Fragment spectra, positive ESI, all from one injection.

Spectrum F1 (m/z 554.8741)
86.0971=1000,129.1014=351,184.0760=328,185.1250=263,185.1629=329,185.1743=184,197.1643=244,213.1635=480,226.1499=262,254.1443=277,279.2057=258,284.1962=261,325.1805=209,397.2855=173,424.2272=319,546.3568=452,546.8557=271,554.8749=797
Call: Fragments with one fitting formula: 86.0971 C5H12N+. Formula: undetermined. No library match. tR 5.0 min.

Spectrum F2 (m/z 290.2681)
41.0424=14,43.0559=13,45.0350=14,57.0716=41,70.0678=61,84.9595=17,88.0758=100 C4H10NO+,91.0543=11,93.0698=12,97.1051=12,102.0920=83 C5H12NO+,106.0862=23 C4H12NO2+,184.2027=12,228.2337=556 C14H30NO+ (C2H6O2 lost),272.2533=22,272.2675=25,290.2693=1000 precursor
Call: C16H36NO3+; most likely C16H35NO3 as [M+H]+. No structure assigned. Confidence 0.78. tR 4.8 min.
Candidates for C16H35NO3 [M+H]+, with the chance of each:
  0.23 N,N-bis(2-hydroxyethyl)dodecan-1-amine oxide, CCCCCCCCCCCC[N+]([O-])(CCO)CCO
  0.21 2-[decyl-[2-(2-hydroxyethoxy)ethyl]amino]ethanol, CCCCCCCCCCN(CCO)CCOCCO
  0.05 1-[bis(2-hydroxyethyl)amino]dodecan-2-ol, CCCCCCCCCCC(O)CN(CCO)CCO
  0.51 not listed

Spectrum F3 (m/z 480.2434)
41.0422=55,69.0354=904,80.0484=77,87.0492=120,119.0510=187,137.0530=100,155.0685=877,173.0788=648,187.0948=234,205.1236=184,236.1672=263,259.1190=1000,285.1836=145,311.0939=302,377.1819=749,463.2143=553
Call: Composition C21H38NO11+; not identified further. This scan alone may not settle the call. Some main peaks are unassigned, so the spectrum may be mixed. tR 4.7 min.

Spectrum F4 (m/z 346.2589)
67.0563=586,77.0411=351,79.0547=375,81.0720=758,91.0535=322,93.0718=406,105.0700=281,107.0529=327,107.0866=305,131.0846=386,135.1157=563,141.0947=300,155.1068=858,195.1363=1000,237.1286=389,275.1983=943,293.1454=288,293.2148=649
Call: Composition C18H36NO5+; not identified further. Some main peaks are unassigned, so the spectrum may be mixed. tR 4.8 min.

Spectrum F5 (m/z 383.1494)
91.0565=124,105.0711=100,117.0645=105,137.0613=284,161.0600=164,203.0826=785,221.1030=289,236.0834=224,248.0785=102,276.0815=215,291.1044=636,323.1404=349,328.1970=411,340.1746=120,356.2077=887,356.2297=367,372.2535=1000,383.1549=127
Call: Composition C22H23O6+; not identified further. This scan alone may not settle the call. Some main peaks are unassigned, so the spectrum may be mixed. tR 5.0 min.

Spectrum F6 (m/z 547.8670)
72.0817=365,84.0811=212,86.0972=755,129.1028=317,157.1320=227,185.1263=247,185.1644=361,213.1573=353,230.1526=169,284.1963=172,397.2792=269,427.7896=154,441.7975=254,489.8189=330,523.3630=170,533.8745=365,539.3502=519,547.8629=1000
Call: Fragments with one fitting formula: 129.1028 C6H13N2O+, 86.0972 C5H12N+, 84.0811 C5H10N+, 72.0817 C4H10N+. Formula: undetermined. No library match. tR 4.7 min.

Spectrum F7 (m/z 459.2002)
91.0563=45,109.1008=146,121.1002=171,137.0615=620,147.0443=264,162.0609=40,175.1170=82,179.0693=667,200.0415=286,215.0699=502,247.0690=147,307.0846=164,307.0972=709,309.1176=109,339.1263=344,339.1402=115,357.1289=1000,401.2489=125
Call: Tentative composition C25H31O8+. This ion alone may not settle the call. Some main peaks are unassigned, so the spectrum may be mixed. tR 5.0 min.

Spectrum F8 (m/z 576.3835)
86.0987=34,110.0702=50,185.1629=33,213.1568=83,223.1510=32 C6H19N6O3+,227.1752=75 C12H23N2O2+,251.1512=103 C12H19N4O2+,326.2517=35 C11H32N7O4+,346.2128=65 C19H28N3O3+,350.2177=81 C17H28N5O3+,364.2365=79,432.2782=36 C26H34N5O+,463.3069=117 C28H39N4O2+,531.3403=60 C28H45N5O5+•,548.3839=71,558.3666=31,558.4567=31,576.3842=1000 precursor
Call: Tentative composition C29H50N7O5+. This scan alone may not settle the call. Confidence 0.82. tR 4.9 min.

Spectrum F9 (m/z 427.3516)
67.0585=20,69.0697=21,81.0715=101,85.0659=58 C5H9O+,95.0859=322 C7H11+,97.0642=37,109.1040=202,137.1297=59,153.1350=31,161.1303=190,179.1399=258 C7H19N2O3+,179.1503=42,197.1318=53 C15H17+,197.1524=246,214.1796=1000 C12H24NO2+,410.0566=101
Call: Tentative composition C24H47N2O4+. Confidence 0.65. tR 4.7 min.

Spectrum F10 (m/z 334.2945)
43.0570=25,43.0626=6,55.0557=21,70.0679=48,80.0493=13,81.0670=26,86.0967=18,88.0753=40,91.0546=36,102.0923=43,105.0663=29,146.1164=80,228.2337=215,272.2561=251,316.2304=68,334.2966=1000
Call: Composition C18H40NO4+; not identified further. This scan alone may not settle the call. tR 4.8 min.

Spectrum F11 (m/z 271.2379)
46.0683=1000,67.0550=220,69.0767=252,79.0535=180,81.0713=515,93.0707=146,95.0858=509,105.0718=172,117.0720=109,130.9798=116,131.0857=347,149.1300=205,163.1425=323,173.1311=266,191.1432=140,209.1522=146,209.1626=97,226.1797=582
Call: Losses from the precursor: C2H7N to 226.1797. Fragments with one fitting formula: 95.0858 C7H11+, 67.0550 C5H7+. Formula: undetermined. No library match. tR 4.8 min.

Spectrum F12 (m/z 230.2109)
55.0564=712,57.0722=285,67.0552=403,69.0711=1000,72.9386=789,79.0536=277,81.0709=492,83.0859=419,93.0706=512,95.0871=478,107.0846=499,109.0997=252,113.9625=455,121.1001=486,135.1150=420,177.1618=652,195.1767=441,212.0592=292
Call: Tentative composition C13H28NO2+. The call may need more than this one scan. Some main peaks are unassigned, so the spectrum may be mixed. tR 5.0 min.

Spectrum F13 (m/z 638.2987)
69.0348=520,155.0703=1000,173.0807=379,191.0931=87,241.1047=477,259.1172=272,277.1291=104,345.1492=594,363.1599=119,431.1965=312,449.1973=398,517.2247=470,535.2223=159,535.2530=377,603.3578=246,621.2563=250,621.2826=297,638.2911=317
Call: Composition C28H48NO15+; not identified further. This scan alone may not settle the call. tR 5.0 min.

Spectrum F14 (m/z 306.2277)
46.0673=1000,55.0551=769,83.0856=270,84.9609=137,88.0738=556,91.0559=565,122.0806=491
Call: Fragments with one fitting formula: 122.0806 C4H12NO3+, 83.0856 C6H11+, 55.0551 C4H7+. Formula: undetermined. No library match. tR 5.0 min.

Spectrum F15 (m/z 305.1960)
55.0185=45 C3H3O+,55.0562=91,69.0744=102,72.9386=52,79.0520=54,89.0615=58,93.0688=88,95.0857=164 C7H11+,99.0441=1000 C5H7O2+,113.9684=229,140.9161=145,158.1035=154,159.1166=116 C12H15+,192.1384=127
Call: Tentative composition C15H29O6+. This scan alone may not settle the call. Confidence 0.87. tR 4.9 min.

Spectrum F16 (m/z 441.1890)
137.0589=1000 C8H9O2+,144.0570=119 C10H8O+•,155.0495=98 C11H7O+,172.0534=104,187.1416=81,189.0523=407,203.0724=422,215.0712=449 C13H11O3+,233.0928=151,261.0922=160 C18H13O2+,264.0836=128,291.0634=101,295.0967=102 C18H15O4+,307.0981=242 C19H15O4+,311.1322=244,321.1139=124 C20H17O4+,339.1233=999 C20H19O5+,357.1261=149
Call: C25H29O7+; most likely C25H28O7 as [M+H]+. No structure assigned. Confidence 0.75. tR 4.9 min.
Candidates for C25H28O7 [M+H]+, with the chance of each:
  0.44 COc1cc(C2Oc3c(OC)cc(C=CC=O)cc3C2COC(=O)CC(C)C)ccc1O
  0.56 not listed

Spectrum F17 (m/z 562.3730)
110.0700=113,166.0627=38 C9H10O3+•,185.1570=36,213.1605=41 C11H21N2O2+,227.1746=38,237.1363=117,281.2197=60 C11H29N4O4+,332.2094=70 C17H26N5O2+,336.2013=112,350.2190=75 C17H28N5O3+,418.2799=42,435.3260=108 C26H39N6+,449.2854=145 C22H37N6O4+,463.3078=121,477.2589=65,509.2595=40,534.3612=55,562.3749=1000 precursor
Call: C28H48N7O5+; most likely C28H47N7O5 as [M+H]+. No structure assigned. This scan alone may not settle the call. Confidence 0.71. tR 4.8 min.

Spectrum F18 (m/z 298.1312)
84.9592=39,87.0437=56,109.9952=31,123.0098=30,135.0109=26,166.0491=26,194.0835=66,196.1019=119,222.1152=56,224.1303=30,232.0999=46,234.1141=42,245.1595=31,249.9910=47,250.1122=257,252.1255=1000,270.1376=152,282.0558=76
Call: Losses from the precursor: CO to 270.1376, CH2O2 to 252.1255. Formula candidates: C14H21ClN3O2+ (53% of fragment height); C11H24NO6S+ (54% of fragment height). The first would be C14H20ClN3O2 as [M+H]+. Assuming C14H21ClN3O2+: assigned ions: 270.1376 C13H21ClN3O+, 252.1255 C13H19ClN3+, 250.1122 C13H17ClN3+, 87.0437 C4H7O2+. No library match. tR 4.6 min.

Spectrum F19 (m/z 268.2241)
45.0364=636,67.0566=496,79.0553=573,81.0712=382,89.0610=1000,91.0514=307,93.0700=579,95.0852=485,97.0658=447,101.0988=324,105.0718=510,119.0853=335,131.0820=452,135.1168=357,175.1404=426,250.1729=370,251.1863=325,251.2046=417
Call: Tentative composition C14H31NNaO2+. This ion alone may not settle the call. tR 4.7 min.

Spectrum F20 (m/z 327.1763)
77.0397=30 C6H5+,91.0567=25,93.0699=10,95.0865=21 C7H11+,98.9848=293,109.1011=28 C8H13+,113.0626=11,131.0850=18 C10H11+,152.0640=82,153.0752=108 C5H13O5+,174.9939=28,215.0245=54,228.0923=48,233.0333=8,233.0424=24,251.0447=34,267.1604=69 C15H23O4+ (H5NaO2 lost),327.1757=1000 precursor
Call: Tentative composition C15H28NaO6+. This ion alone may not settle the call. Confidence 0.71. tR 4.9 min.

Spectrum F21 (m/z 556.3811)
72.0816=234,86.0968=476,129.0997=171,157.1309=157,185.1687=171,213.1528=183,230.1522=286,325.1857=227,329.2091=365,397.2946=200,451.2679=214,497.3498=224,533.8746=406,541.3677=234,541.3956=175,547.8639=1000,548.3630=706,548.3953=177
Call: Fragments with one fitting formula: 86.0968 C5H12N+, 72.0816 C4H10N+. Formula: undetermined. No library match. tR 4.7 min.

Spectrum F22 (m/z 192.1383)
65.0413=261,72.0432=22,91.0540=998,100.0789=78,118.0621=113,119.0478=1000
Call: Composition C12H18NO+; not identified further. This scan alone may not settle the call. tR 4.8 min.

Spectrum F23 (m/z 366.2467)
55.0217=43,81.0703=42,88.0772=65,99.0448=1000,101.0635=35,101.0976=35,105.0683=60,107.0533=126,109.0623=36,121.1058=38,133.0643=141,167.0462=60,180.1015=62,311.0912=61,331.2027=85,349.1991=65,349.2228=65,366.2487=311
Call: Fragments with one fitting formula: 99.0448 C5H7O2+. Formula candidates: C17H36NO7+ (42% of fragment height); C21H36NO2S+ (40% of fragment height). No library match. tR 4.9 min.

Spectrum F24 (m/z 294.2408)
67.0546=635 C5H7+,79.0555=862,91.0532=608,93.0693=695 C7H9+,95.0867=1000 C7H11+,105.0708=682 C8H9+,107.0862=860 C8H11+,121.0994=519,133.1011=512 C10H13+,135.1160=863 C10H15+,145.0995=468,147.1162=471 C11H15+,149.1326=406 C11H17+,159.1193=524,161.1289=457,219.1750=246 C15H23O+ (C3H9NO lost),276.2307=737 C18H30NO+ (H2O lost),277.2148=369 C18H29O2+ (NH3 lost)
Call: Tentative composition C18H32NO2+. Confidence 0.78. tR 4.7 min.

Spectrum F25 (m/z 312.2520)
45.0360=315,67.0554=307 C5H7+,69.0705=468 C5H9+,79.0551=484 C6H7+,81.0697=558 C6H9+,89.0603=603,91.0536=591 C7H7+,93.0702=471 C7H9+,95.0898=513,97.1009=370 C7H13+,107.0851=330 C8H11+,109.1013=549 C8H13+,119.0866=471 C9H11+,121.1022=331 C9H13+,131.0903=301,277.2220=594,294.2419=676 C16H33NNaO2+ (H2O lost),295.2158=1000
Call: C16H35NNaO3+; most likely C16H35NO3 as [M+Na]+. No structure assigned. This ion alone may not settle the call. Confidence 0.72. tR 4.8 min.

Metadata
Source given for the study: unidentified soil organisms
Instrument: TripleTOF 5600
Study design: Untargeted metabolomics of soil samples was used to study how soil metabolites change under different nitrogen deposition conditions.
Material: soil
Method: positive mode, TripleTOF 5600
Data set: Nitrogen deposition soil samples
Keywords: untargeted soil metabolomics
